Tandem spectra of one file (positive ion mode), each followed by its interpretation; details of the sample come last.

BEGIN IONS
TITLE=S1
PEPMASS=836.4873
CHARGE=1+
169.1335 57 C9H17N2O+
184.1080 9 C8H14N3O2+
185.0921 9 C8H13N2O3+
197.1285 56 C10H17N2O2+
212.1031 16 C9H14N3O3+
213.1235 62 C10H17N2O3+
230.1138 15 C9H16N3O4+
244.1294 9 C10H18N3O4+
292.1299 8
296.1974 71 C15H26N3O3+
298.1767 10
310.1403 8
367.2710 11 C19H35N4O3+
381.2141 16
395.2662 28
397.2449 8
408.2253 13
409.2091 26
426.2358 9
480.2814 7
507.2922 27
508.2755 19
525.3026 33
596.3771 7
606.3610 64
607.3472 11
624.3710 100 C29H50N7O8+
638.3506 19 C29H48N7O9+
END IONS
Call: C39H66N9O11+; most likely C39H65N9O11 as [M+H]+. No structure assigned. Elutes at 3.7 min.

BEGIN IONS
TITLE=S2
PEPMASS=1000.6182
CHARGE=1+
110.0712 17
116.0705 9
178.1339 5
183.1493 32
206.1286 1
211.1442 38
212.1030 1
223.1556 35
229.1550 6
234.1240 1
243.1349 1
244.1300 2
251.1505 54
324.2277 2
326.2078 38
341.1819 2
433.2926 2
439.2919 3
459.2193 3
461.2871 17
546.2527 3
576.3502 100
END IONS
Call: Fragments with one fitting formula: 116.0705 C5H10NO2+, 110.0712 C5H8N3+. Elutes at 3.7 min.

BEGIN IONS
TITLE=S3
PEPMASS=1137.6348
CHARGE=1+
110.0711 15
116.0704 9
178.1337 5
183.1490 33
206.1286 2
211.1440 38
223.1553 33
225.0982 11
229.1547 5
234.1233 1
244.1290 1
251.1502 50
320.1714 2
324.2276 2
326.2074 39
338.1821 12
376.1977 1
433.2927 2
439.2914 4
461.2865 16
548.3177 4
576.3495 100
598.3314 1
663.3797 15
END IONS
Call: Fragments with one fitting formula: 116.0704 C5H10NO2+, 110.0711 C5H8N3+. Elutes at 3.8 min.

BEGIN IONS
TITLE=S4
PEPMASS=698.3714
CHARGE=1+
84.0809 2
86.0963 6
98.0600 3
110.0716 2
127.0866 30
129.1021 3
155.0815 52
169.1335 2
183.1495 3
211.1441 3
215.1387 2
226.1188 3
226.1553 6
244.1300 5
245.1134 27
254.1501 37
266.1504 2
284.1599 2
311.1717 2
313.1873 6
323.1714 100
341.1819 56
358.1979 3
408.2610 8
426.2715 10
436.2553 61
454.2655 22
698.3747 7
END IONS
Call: Fragments with one fitting formula: 155.0815 C7H11N2O2+, 127.0866 C6H11N2O+, 86.0963 C5H12N+. Elutes at 3.8 min.

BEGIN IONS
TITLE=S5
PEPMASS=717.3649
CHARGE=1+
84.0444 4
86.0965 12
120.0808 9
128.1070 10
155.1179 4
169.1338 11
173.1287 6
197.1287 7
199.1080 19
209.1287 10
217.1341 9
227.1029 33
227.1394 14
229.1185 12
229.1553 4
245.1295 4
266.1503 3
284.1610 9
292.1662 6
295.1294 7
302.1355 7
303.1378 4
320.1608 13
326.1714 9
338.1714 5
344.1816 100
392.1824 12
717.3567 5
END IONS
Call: Fragments with one fitting formula: 173.1287 C8H17N2O2+, 169.1338 C9H17N2O+, 128.1070 C7H14NO+, 120.0808 C8H10N+, 86.0965 C5H12N+. Candidate ion formulas, none certain: C30H57N2O17+ (score 0.08, explains 100%). Elutes at 3.8 min.

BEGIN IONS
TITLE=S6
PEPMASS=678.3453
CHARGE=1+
86.0960 28 C5H12N+
110.0707 7 C5H8N3+
116.0700 8 C5H10NO2+
120.0804 79 C8H10N+
173.1283 12 C8H17N2O2+
183.1127 11 C9H15N2O2+
183.1489 11 C10H19N2O+
199.1077 11 C9H15N2O3+
201.1231 14 C9H17N2O3+
207.1127 15 C11H15N2O2+
211.1441 12 C11H19N2O2+
217.0975 9 C12H13N2O2+
217.1183 100 C9H17N2O4+
239.1138 17 C10H15N4O3+
240.1170 9
253.1180 7 C12H17N2O4+
262.1186 22 C13H16N3O3+
297.1083 10
313.1509 6 C13H21N4O5+
330.1806 14 C18H24N3O3+
331.1613 15 C13H23N4O6+
349.1509 9 C16H21N4O5+
352.1986 16 C16H26N5O4+
353.2010 15 C25H25N2+
417.2147 6
434.2398 7
462.2348 26
480.2809 11
END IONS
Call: Tentative composition C31H48N7O10+. The call may need more than this one scan. Elutes at 3.8 min.
Structure candidates for C31H47N7O10 [M+H]+, most likely first: CC(NC(=O)C1CCCN1C(=O)C(CO)NC(=O)C(NC(=O)CN)C(C)C)C(=O)NC(C(=O)NC(Cc1ccccc1)C(=O)O)C(C)O (in silico): 0.10; something else: 0.90

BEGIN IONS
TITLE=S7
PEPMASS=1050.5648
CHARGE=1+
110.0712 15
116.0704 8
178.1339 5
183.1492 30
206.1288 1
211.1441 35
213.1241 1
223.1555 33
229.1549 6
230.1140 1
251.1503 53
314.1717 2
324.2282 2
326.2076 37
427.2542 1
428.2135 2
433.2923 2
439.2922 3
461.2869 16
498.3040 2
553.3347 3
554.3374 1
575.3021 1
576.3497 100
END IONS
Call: Fragments with one fitting formula: 116.0704 C5H10NO2+, 110.0712 C5H8N3+. Elutes at 3.8 min.

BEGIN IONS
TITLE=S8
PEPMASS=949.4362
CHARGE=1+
167.0818 2
171.0766 2
183.1493 7 C10H19N2O+
184.1083 2
195.0763 2
211.1442 7
212.1031 12 C9H14N3O3+
219.0799 2
229.1549 65 C11H21N2O3+
230.1139 6
239.1394 1
267.1345 2
307.1779 1
308.1608 2
309.1459 5
314.1712 2
325.1874 12
326.1715 4
343.1978 7
422.2401 1
423.2235 1
440.2507 12
475.2227 2
536.3080 2
553.3340 100
719.3452 1
720.3442 2
END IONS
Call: Tentative composition C40H69N8O14S2+. This ion alone may not settle the call. Elutes at 3.8 min.

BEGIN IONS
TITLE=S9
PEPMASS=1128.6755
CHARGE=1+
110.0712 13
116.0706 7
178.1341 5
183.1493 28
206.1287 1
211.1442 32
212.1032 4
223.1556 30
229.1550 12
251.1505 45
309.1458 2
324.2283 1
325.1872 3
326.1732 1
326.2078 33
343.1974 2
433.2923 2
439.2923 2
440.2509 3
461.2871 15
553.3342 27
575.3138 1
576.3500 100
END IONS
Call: Fragments with one fitting formula: 116.0706 C5H10NO2+, 110.0712 C5H8N3+. Elutes at 3.8 min.

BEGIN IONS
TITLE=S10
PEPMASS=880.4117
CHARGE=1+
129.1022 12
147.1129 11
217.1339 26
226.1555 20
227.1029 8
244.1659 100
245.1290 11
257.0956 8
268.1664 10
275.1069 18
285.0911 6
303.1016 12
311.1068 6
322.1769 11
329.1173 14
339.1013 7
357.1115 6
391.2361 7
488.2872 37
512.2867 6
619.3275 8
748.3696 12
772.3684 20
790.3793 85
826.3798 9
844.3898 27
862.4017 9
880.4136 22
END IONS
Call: Mass differences fit 2 H2O to 844.3898, C5H8O4 to 748.3696. Fragments with one fitting formula: 147.1129 C6H15N2O2+, 129.1022 C6H13N2O+. Elutes at 3.8 min.

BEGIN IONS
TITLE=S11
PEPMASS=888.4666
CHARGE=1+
171.1128 14 C8H15N2O2+
181.0972 30 C9H13N2O2+
187.1443 5 C9H19N2O2+
199.1078 23 C9H15N2O3+
203.1027 15 C8H15N2O4+
216.0981 8 C8H14N3O4+
217.0821 5 C8H13N2O5+
228.1344 6 C10H18N3O3+
229.1547 4 C11H21N2O3+
231.0978 26 C9H15N2O5+
234.1084 7 C8H16N3O5+
284.1976 5 C14H26N3O3+
294.1817 25 C15H24N3O3+
312.1926 11
329.1820 7
344.1819 8
347.1927 4
426.2354 15
427.2196 6
524.2711 9
527.2817 8
528.2661 6
542.2812 12
545.2924 100
637.3549 11
655.3646 17
658.3756 7
888.4644 11 C38H66N9O15+ precursor
END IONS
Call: C38H66N9O15+; most likely C38H65N9O15 as [M+H]+. No structure assigned. Class: Polypeptides. Elutes at 3.8 min.

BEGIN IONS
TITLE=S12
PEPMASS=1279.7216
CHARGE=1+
155.0814 4 C7H11N2O2+
183.1490 5 C10H19N2O+
184.1079 2
186.1237 2
195.0762 2
211.1442 5 C11H19N2O2+
212.1029 13 C9H14N3O3+
229.1548 33 C11H21N2O3+
239.1391 2
256.1292 1
267.1343 2
284.1245 22
308.1609 2
309.1456 5
325.1871 14
326.1714 4
343.1974 7
369.2133 6
397.2088 12
440.2505 11
496.2746 2
497.2340 2
514.2862 43
536.3068 1
553.3336 100
610.3184 4
645.3333 2
727.3964 18
END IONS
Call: C58H99N14O18+; most likely C29H49N7O9 as [2M+H]+. No structure assigned. This ion alone may not settle the call. Elutes at 3.8 min.

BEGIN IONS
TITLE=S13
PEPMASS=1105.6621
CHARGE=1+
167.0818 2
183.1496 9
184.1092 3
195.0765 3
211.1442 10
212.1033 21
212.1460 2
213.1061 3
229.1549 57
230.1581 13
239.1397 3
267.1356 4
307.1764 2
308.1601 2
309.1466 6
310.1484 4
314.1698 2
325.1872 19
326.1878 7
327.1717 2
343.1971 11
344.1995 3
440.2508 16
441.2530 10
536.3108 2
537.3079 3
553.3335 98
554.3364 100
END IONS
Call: Composition C52H89N12O14+; not identified further. This ion alone may not settle the call. Much of the strong signal is not assigned to this ion. Elutes at 3.8 min.

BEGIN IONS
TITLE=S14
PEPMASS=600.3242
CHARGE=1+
86.0962 15 C5H12N+
98.0599 8 C5H8NO+
114.0913 3
125.0708 4
130.0651 6 C9H8N+
142.0860 6 C7H12NO2+
175.0714 3
185.0920 3
193.0816 3
199.1078 21 C9H15N2O3+
209.1287 3
213.0870 6 C9H13N2O4+
214.0823 3
215.1394 4
217.1186 54 C9H17N2O4+
227.1030 36 C10H15N2O4+
243.1343 72 C11H19N2O4+
256.1446 6 C15H18N3O+
271.1292 100 C12H19N2O5+
272.1356 7 C10H18N5O4+
284.1393 6 C16H18N3O2+
330.2028 9 C15H28N3O5+
340.1871 23 C16H26N3O5+
341.1625 3
384.2140 67
533.2366 3
554.2687 3
600.3261 5 C27H46N5O10+ precursor
END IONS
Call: C27H46N5O10+; most likely C27H45N5O10 as [M+H]+. No structure assigned. Elutes at 3.8 min.

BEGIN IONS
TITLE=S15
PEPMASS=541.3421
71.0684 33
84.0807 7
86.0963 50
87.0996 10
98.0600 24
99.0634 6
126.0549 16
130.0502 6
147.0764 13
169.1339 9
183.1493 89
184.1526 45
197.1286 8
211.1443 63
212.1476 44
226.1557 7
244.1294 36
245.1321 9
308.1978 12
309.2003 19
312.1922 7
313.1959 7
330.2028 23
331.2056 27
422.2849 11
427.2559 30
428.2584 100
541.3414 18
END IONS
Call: C26H46N5O7+; most likely C26H45N5O7 as [M+H]+. No structure assigned. Class: Polypeptides. What was isolated is the M+1 isotope of that ion. Elutes at 3.8 min.

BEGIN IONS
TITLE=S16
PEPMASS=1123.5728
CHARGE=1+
175.1076 2
183.1489 1
185.0919 6
203.1025 3
229.1002 1
229.1545 100 C11H21N2O3+
316.1324 6
360.1942 13
544.2779 1
562.2889 18
END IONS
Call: Tentative composition C48H87N10O16S2+. Elutes at 3.9 min.

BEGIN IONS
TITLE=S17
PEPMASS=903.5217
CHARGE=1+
104.0527 3
175.1080 1
183.1494 7 C10H19N2O+
185.0922 4
203.1030 2
211.1444 4 C11H19N2O2+
229.1550 100 C11H21N2O3+
316.1331 4
342.2392 25
360.1953 9
562.2910 12
END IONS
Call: Tentative composition C42H72N8NaO12+. This ion alone may not settle the call. Elutes at 3.9 min.

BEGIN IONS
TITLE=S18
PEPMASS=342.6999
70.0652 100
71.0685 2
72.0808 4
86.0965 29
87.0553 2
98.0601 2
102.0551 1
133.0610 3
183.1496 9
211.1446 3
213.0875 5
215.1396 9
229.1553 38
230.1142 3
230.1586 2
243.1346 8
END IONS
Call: Fragments with one fitting formula: 86.0965 C5H12N+, 70.0652 C4H8N+. Elutes at 3.9 min.

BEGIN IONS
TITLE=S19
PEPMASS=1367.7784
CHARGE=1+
133.0607 3
185.1649 4
197.1281 1
213.0871 7 C9H13N2O4+
213.1597 1
215.1391 13 C10H19N2O3+
230.1137 100 C9H16N3O4+
243.1342 44 C11H19N2O4+
329.1821 6
342.2023 3
356.2180 30
427.2921 7
455.2862 26
684.3907 44
END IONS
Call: C62H107N14O20+; most likely C31H53N7O10 as [2M+H]+. No structure assigned. Class: Carboxylic acids and derivatives. This ion alone may not settle the call. Elutes at 3.9 min.

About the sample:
Organism or sample type: Escherichia coli
Mass spectrometer: Orbitrap ID-X
Medium: LB
Method: Orbitrap ID-X LC-MS/MS
Extract: XAD resin
Title: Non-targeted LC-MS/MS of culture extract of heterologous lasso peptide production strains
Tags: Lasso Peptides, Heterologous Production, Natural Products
